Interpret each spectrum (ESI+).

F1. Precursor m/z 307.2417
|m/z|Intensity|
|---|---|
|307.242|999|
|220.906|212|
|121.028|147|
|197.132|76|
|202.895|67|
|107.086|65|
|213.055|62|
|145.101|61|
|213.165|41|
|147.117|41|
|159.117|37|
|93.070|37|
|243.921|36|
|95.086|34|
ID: Low-mass fragments fit 159.117 C12H15+, 147.117 C11H15+, 145.101 C11H13+, 107.086 C8H11+, 95.086 C7H11+, 93.070 C7H9+. RT 5.3 min.

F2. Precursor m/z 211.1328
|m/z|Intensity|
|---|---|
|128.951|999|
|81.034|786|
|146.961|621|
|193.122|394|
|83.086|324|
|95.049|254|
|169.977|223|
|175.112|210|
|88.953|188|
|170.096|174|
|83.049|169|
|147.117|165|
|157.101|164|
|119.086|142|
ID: Likely formula C12H18O3 ([M+H]+, ion C12H19O3+). Estimated probability 0.92. RT 5.3 min.
Structure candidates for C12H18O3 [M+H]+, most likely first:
  0.29 2-furan-octanoic acid, O=C(O)CCCCCCCc1ccco1
  0.71 not listed
Peak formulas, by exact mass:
  81.034 C5H5O+
  83.049 C5H7O+
  83.086 C6H11+
  95.049 C6H7O+
  119.086 C9H11+ (loss of C3H8O3)
  147.117 C11H15+ (loss of CH2O2 + H2O)
  157.101 C12H13+ (loss of 3 H2O)
  175.112 C12H15O+ (loss of 2 H2O)
  193.122 C12H17O2+ (loss of H2O)

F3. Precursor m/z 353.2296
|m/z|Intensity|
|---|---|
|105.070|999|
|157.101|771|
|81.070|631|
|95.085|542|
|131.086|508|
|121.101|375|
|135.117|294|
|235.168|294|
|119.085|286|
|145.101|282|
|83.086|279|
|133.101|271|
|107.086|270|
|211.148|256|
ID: Best ion formula, uncertain: C18H34NaO5+. This ion alone may not settle the call. Estimated probability 0.52. RT 5.5 min.
Peak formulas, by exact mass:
  81.070 C6H9+
  83.086 C6H11+
  95.085 C7H11+
  105.070 C8H9+
  107.086 C8H11+
  119.085 C9H11+
  121.101 C9H13+
  131.086 C10H11+
  133.101 C10H13+
  135.117 C10H15+
  145.101 C11H13+
  157.101 C12H13+
  211.148 C16H19+
  235.168 C15H23O2+

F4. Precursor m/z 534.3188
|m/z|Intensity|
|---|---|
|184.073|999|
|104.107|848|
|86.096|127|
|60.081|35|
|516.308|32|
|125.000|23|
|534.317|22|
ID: Likely the lipid PC 18:2 (C26H48NO8P, [M+H]+). Estimated probability 0.88. RT 5.5 min.
Peak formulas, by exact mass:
  86.096 C5H12N+
  104.107 C5H14NO+
  184.073 C5H15NO4P+
  534.317 precursor

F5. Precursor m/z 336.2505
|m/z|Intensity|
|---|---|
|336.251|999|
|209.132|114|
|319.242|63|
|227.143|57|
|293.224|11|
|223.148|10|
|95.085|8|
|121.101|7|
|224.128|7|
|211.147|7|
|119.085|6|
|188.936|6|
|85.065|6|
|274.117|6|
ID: Best ion formula, uncertain: C18H35NNaO3+. This ion alone may not settle the call. RT 5.6 min.

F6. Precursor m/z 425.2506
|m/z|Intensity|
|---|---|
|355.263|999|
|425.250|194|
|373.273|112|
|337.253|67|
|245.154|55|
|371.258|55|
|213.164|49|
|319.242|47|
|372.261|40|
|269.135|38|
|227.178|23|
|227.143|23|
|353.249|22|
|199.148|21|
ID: Ranked ion formulas (unconfirmed): C27H37O2S+ 0.62. If C27H37O2S+: fragments: 355.263 C24H35O2+, 337.253 C24H33O+, 319.242 C24H31+, 245.154 C16H21O2+, 213.164 C16H21+. RT 5.6 min.

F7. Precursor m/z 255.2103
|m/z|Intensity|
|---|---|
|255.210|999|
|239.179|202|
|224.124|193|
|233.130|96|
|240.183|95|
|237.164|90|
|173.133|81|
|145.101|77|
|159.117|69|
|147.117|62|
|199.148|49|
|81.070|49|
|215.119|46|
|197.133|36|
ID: Best ion formula, uncertain: C19H27+. Estimated probability 0.56. RT 5.7 min.
Structure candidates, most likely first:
  0.13 CC12CCCC1C1=CC=C3C=CCCC3(C)C1CC2 as [M+H]+
  0.04 Androsterone, CC12CCC3C(CCC4CC(O)CCC43C)C1CCC2=O as [M+H-2H2O]+
  0.83 not listed
Peak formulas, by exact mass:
  81.070 C6H9+
  145.101 C11H13+
  147.117 C11H15+
  159.117 C12H15+ (loss of C7H12)
  173.133 C13H17+ (loss of C6H10)
  197.133 C15H17+ (loss of C4H10)
  199.148 C15H19+ (loss of C4H8)
  239.179 C18H23+ (loss of CH4)
  255.210 precursor

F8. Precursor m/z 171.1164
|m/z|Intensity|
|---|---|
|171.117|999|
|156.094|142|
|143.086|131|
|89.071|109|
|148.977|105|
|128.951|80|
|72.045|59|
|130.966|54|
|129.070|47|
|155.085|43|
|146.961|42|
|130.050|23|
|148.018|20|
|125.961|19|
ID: Best ion formula, uncertain: C13H15+. May be an in-source fragment. RT 5.7 min.

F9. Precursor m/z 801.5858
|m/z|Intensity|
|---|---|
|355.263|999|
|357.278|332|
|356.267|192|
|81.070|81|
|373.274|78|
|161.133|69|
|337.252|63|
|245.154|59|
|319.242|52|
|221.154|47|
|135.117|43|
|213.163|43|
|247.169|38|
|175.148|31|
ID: Low-mass fragments fit 161.133 C12H17+, 81.070 C6H9+. RT 5.7 min.

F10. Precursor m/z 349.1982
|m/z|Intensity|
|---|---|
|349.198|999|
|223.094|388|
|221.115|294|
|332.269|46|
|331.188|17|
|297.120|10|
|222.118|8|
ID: Likely formula C18H30O5 ([M+Na]+, ion C18H30NaO5+). Estimated probability 0.83. RT 5.8 min.
Peak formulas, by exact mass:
  221.115 C11H18NaO3+
  223.094 C10H16NaO4+
  331.188 C18H28NaO4+ (loss of H2O)
  349.198 precursor

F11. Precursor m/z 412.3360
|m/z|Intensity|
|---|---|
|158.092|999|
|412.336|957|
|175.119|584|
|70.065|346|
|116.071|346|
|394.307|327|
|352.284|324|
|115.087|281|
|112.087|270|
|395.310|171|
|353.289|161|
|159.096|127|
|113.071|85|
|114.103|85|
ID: Neutral losses: NH3 to 395.310. Low-mass fragments fit 158.092 C6H12N3O2+, 116.071 C5H10NO2+, 115.087 C5H11N2O+, 114.103 C5H12N3+, 113.071 C5H9N2O+, 112.087 C5H10N3+, 70.065 C4H8N+. RT 5.9 min.

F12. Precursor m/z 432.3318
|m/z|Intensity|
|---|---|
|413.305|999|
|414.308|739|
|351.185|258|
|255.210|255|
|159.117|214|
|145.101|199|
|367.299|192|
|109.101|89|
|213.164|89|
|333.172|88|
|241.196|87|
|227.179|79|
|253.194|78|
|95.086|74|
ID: Best ion formula, uncertain: C23H46NO6+. This spectrum alone may not be enough to confirm it. Much of the strong signal is not assigned to this ion. RT 6.0 min.

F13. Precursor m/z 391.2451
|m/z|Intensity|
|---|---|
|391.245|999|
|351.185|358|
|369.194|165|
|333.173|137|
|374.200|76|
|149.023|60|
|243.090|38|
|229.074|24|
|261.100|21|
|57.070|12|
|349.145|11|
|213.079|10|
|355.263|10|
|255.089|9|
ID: Best ion formula, uncertain: C21H36NaO5+. This scan alone may not settle the call. RT 6.2 min.

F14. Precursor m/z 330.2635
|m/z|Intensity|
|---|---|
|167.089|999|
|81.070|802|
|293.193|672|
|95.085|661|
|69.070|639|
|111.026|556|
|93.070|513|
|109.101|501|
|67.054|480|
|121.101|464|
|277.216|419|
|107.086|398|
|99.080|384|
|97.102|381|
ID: Best ion formula, uncertain: C18H36NO4+. Estimated probability 0.84. RT 6.3 min.
Peak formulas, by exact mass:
  67.054 C5H7+
  69.070 C5H9+
  81.070 C6H9+
  93.070 C7H9+
  95.085 C7H11+
  97.102 C7H13+
  99.080 C6H11O+
  107.086 C8H11+
  109.101 C8H13+
  121.101 C9H13+
  277.216 C18H29O2+ (loss of 2 H2O + NH3)

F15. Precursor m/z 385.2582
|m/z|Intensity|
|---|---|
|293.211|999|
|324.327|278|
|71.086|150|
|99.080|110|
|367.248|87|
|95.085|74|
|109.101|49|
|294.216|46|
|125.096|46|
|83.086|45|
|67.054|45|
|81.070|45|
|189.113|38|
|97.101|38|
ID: A weak lead: MG 18:3;O2, C21H36O6, [M+H]+. Estimated probability 0.58. RT 6.3 min.
Peak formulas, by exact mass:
  67.054 C5H7+
  71.086 C5H11+
  81.070 C6H9+
  83.086 C6H11+
  95.085 C7H11+
  99.080 C6H11O+
  109.101 C8H13+
  125.096 C8H13O+
  293.211 C18H29O3+ (loss of C3H8O3)
  367.248 C21H35O5+ (loss of H2O)

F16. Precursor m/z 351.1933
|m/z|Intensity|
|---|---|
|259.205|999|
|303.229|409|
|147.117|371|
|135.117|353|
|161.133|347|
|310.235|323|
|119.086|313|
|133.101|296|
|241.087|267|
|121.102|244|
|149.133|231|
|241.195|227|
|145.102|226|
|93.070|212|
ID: Low-mass fragments fit 161.133 C12H17+, 149.133 C11H17+, 147.117 C11H15+, 145.102 C11H13+, 135.117 C10H15+, 133.101 C10H13+, 121.102 C9H13+, 119.086 C9H11+, 93.070 C7H9+. RT 6.3 min.

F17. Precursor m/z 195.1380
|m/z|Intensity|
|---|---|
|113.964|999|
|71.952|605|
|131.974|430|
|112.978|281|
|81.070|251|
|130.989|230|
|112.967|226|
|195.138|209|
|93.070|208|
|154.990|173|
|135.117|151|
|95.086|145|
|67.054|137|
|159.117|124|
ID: Best ion formula, uncertain: C12H19O2+. Much of the strong signal is not assigned to this ion. RT 6.3 min.

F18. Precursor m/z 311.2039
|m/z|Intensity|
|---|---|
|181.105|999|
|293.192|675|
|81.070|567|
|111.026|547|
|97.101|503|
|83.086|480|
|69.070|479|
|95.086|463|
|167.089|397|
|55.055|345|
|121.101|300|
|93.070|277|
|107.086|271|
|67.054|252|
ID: Best ion formula, uncertain: C18H31O2S+. Estimated probability 0.61. RT 6.3 min.
Peak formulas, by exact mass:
  55.055 C4H7+
  67.054 C5H7+
  69.070 C5H9+
  81.070 C6H9+
  83.086 C6H11+
  93.070 C7H9+
  95.086 C7H11+
  97.101 C7H13+
  107.086 C8H11+
  111.026 C6H7S+
  121.101 C9H13+
  167.089 C10H15S+
  181.105 C11H17S+

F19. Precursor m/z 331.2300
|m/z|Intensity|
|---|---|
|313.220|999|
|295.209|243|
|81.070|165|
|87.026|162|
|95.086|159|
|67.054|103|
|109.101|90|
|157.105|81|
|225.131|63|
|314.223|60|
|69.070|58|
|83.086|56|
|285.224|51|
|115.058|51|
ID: Likely formula C18H34O3S ([M+H]+, ion C18H35O3S+). Estimated probability 0.81. RT 6.4 min.
Structure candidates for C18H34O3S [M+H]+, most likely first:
  0.07 O=C(O)CCCCCCCC1CCC(CCCCCCO)S1 (in silico)
  0.04 8-[3-[(2R)-2-hydroxyoctyl]thiiran-2-yl]octanoic acid, CCCCCCC(O)CC1SC1CCCCCCCC(=O)O
  0.89 not listed
Peak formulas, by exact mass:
  67.054 C5H7+
  69.070 C5H9+
  81.070 C6H9+
  83.086 C6H11+
  87.026 C4H7S+
  95.086 C7H11+
  109.101 C8H13+
  115.058 C6H11S+
  157.105 C9H17S+
  285.224 C17H33OS+ (loss of CH2O2)
  295.209 C18H31OS+ (loss of 2 H2O)
  313.220 C18H33O2S+ (loss of H2O)

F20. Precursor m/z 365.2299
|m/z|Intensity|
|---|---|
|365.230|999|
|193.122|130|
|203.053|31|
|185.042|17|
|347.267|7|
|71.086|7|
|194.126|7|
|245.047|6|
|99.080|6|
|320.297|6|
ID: Best ion formula, uncertain: C19H34NaO5+. This ion alone may not settle the call. Estimated probability 0.72. RT 6.4 min.
Peak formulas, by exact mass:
  71.086 C5H11+
  99.080 C6H11O+
  185.042 C6H10NaO5+
  193.122 C12H17O2+
  365.230 precursor

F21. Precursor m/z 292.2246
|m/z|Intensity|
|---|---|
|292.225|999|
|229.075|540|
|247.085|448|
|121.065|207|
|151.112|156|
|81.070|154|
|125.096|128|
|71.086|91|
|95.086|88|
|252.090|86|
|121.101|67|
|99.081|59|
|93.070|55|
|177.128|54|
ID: Low-mass fragments fit 125.096 C8H13O+, 99.081 C6H11O+, 95.086 C7H11+, 81.070 C6H9+, 71.086 C5H11+. RT 6.5 min.

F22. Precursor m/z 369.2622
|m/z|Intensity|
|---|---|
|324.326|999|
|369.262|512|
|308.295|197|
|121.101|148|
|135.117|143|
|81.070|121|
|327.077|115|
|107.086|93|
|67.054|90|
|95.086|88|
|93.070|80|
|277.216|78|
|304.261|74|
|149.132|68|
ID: Best ion formula, uncertain: C21H37O5+. This ion alone may not settle the call. RT 6.5 min.

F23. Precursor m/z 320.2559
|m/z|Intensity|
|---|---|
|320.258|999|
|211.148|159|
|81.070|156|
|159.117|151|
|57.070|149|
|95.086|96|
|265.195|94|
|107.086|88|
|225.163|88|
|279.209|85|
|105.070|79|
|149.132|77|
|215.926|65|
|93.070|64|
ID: Low-mass fragments fit 107.086 C8H11+, 105.070 C8H9+, 95.086 C7H11+, 93.070 C7H9+, 81.070 C6H9+, 57.070 C4H9+. RT 6.5 min.

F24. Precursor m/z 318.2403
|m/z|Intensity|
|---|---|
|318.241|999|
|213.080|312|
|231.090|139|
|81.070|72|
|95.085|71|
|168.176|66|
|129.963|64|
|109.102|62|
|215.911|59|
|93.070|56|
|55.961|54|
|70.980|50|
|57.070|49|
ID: Low-mass fragments fit 109.102 C8H13+, 95.085 C7H11+, 93.070 C7H9+, 81.070 C6H9+, 57.070 C4H9+. RT 6.5 min.

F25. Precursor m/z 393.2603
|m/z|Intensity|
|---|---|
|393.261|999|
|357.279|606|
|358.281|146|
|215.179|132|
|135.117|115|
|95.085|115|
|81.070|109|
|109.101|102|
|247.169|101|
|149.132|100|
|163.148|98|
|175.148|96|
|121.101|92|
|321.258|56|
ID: Low-mass fragments fit 163.148 C12H19+, 149.132 C11H17+, 135.117 C10H15+, 121.101 C9H13+, 109.101 C8H13+, 95.085 C7H11+, 81.070 C6H9+. RT 6.6 min.

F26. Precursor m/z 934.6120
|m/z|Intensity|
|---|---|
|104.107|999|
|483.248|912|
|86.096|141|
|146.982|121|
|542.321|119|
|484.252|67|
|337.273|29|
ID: Low-mass fragments fit 104.107 C5H14NO+, 86.096 C5H12N+. RT 6.7 min.

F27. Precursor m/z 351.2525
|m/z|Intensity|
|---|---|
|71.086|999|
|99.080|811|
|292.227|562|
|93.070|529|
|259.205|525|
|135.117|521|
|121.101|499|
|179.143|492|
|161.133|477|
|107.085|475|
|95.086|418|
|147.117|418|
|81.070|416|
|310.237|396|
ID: Best ion formula, uncertain: C21H35O4+. Estimated probability 0.54. RT 6.7 min.
Peak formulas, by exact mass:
  71.086 C5H11+
  81.070 C6H9+
  93.070 C7H9+
  95.086 C7H11+
  99.080 C6H11O+
  107.085 C8H11+
  121.101 C9H13+
  135.117 C10H15+
  147.117 C11H15+
  161.133 C12H17+
  179.143 C12H19O+
  259.205 C18H27O+ (loss of C3H8O3)

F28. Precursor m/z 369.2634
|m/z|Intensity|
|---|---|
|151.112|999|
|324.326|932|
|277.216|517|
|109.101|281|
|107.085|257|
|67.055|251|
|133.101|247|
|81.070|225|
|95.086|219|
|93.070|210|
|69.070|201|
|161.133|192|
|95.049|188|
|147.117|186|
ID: Likely the lipid MG 18:3;O (C21H36O5, [M+H]+). Estimated probability 0.70. RT 6.9 min.
Peak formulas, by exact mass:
  67.055 C5H7+
  69.070 C5H9+
  81.070 C6H9+
  93.070 C7H9+
  95.049 C6H7O+
  95.086 C7H11+
  107.085 C8H11+
  109.101 C8H13+
  133.101 C10H13+
  147.117 C11H15+
  151.112 C10H15O+
  161.133 C12H17+
  277.216 C18H29O2+ (loss of C3H8O3)

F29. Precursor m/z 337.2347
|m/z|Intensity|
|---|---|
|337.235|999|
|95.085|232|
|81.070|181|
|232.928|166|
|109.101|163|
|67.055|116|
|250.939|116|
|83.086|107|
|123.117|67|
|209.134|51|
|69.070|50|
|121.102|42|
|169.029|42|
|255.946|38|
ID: Best ion formula, uncertain: C18H34NaO4+. This ion alone may not settle the call. Estimated probability 0.86. RT 6.9 min.
Peak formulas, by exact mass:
  67.055 C5H7+
  69.070 C5H9+
  81.070 C6H9+
  83.086 C6H11+
  95.085 C7H11+
  109.101 C8H13+
  121.102 C9H13+
  123.117 C9H15+
  337.235 precursor

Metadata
Source given for the study: Mammalia
Mass spectrometer: Q Exactive
Material: in vitro digested food
Method: LC-MS/MS, Q Exactive, DDA
Extract: 50% methanol
Project: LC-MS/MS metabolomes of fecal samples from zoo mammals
Keywords: Feces
